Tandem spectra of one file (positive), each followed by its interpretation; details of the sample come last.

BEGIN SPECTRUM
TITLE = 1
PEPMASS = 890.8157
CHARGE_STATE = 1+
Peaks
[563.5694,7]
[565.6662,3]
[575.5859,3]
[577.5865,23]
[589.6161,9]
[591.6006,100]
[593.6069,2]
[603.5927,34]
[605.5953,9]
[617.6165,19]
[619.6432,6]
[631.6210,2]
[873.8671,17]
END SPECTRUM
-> Ion formula C56H108NO6+; adduct and structure open. This scan alone may not settle the call. Retention 1688 s.

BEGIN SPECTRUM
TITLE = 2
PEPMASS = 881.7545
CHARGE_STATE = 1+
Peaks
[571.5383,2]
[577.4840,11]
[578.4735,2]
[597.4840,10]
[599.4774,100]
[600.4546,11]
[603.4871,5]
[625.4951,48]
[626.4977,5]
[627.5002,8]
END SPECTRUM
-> Ion formula C55H102NaO6+; adduct and structure open. This scan alone may not settle the call. Retention 1680 s.

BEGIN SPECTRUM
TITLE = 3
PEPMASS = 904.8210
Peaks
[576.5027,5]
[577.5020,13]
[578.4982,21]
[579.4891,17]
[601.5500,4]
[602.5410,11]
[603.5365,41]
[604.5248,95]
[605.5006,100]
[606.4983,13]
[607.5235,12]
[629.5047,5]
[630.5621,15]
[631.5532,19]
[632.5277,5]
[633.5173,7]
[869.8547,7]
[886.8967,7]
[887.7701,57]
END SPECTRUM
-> Tentative composition C57H108NO6+. What was isolated is the M+2 isotope of that ion. Retention 1684 s.

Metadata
Organism: Homo sapiens
Mass spectrometer: LTQ Orbitrap Velos
Study design: Lipidomics of human cell lines to see how Zika virus infection changes host lipids, especially sphingolipids. Huh7 cells were mock or Zika infected for 24 and 48 h, HEK293T cells expressed ZIKV NS4B versus empty vector, and Huh7 cells were treated with sphingolipid synthesis inhibitors versus vehicle.
Sample: strain: Huh7 cell line; method: positive ion mode lipidomics, LC-MS/MS; treatment: mock infection; time: 24 h post infection; material: cultured cells (lipid extract)
Dataset: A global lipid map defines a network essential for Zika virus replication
Keywords: lipidomics, Zika virus
Accession: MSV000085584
